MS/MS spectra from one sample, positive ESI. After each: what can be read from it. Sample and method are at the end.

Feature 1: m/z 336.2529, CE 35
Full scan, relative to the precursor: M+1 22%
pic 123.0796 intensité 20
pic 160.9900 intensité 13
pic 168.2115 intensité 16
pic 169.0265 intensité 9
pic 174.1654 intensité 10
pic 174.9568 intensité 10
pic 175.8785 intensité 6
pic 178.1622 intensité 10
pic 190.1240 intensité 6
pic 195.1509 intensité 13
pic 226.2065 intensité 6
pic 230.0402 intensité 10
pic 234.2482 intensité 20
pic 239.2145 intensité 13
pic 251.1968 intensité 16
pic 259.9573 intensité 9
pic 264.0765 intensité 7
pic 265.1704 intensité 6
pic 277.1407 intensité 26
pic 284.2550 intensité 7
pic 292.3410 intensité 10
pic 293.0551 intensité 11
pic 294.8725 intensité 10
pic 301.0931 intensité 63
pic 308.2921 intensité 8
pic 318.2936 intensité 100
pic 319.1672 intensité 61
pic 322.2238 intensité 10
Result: Ion formula probably C20H34NO3+. Much of the strong signal is not assigned to this ion. Elutes at 79.6 min.

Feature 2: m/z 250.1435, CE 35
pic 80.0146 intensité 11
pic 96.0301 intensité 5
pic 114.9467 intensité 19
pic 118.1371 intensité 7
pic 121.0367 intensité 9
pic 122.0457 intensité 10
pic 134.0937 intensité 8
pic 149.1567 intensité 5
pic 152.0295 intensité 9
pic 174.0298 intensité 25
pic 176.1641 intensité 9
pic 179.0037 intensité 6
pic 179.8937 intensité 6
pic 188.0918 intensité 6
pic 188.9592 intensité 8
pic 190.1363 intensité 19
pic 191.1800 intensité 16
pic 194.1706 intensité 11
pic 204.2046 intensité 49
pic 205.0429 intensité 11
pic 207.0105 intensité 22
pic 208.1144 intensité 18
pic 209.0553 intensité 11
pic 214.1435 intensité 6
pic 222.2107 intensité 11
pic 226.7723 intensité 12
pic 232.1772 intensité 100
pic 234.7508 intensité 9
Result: Ion formula probably C14H20NO3+. Much of the strong signal is not assigned to this ion. Elutes at 79.8 min.

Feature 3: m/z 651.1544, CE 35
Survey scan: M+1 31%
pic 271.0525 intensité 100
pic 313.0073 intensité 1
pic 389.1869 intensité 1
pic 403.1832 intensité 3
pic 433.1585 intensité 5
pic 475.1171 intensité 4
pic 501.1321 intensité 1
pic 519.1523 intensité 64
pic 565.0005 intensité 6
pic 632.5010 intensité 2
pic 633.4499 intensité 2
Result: Ion formula C29H31O17+; adduct and structure open. This scan alone may not settle the call. Elutes at 80.1 min.

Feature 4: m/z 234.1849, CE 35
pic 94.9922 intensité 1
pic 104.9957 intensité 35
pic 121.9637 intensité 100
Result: Ion formula probably C15H24NO+. This scan alone may not settle the call. Much of the strong signal is not assigned to this ion. Elutes at 80.1 min.

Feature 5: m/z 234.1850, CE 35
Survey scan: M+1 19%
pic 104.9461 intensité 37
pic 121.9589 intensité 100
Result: Ion formula probably C15H24NO+. This scan alone may not settle the call. Much of the strong signal is not assigned to this ion. Elutes at 80.2 min.

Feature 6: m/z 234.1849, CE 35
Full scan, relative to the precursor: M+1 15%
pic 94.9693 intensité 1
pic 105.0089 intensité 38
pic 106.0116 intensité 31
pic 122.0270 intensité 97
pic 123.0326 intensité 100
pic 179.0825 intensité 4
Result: Ion formula probably C15H24NO+. Much of the strong signal is not assigned to this ion. Elutes at 80.3 min.

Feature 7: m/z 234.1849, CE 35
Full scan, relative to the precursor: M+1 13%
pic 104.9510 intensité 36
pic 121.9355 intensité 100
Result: Ion formula probably C15H24NO+. This scan alone may not settle the call. Much of the strong signal is not assigned to this ion. Elutes at 80.5 min.

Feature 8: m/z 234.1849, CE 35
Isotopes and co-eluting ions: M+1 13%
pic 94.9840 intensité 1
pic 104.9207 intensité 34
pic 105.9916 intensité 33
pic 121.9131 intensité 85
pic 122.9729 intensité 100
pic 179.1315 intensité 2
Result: Ion formula probably C15H24NO+. Much of the strong signal is not assigned to this ion. Elutes at 80.6 min.

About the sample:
Listed for the study as a whole: Petroselinum crispum, blank sample
Acquired on: LTQ-FT (Thermo Fisher Scientific)
This injection: organism: Petroselinum crispum; cultivar: Paramount; treatment: greenhouse grown; tissue: shoot
Title: LC-MS analysis of parsley
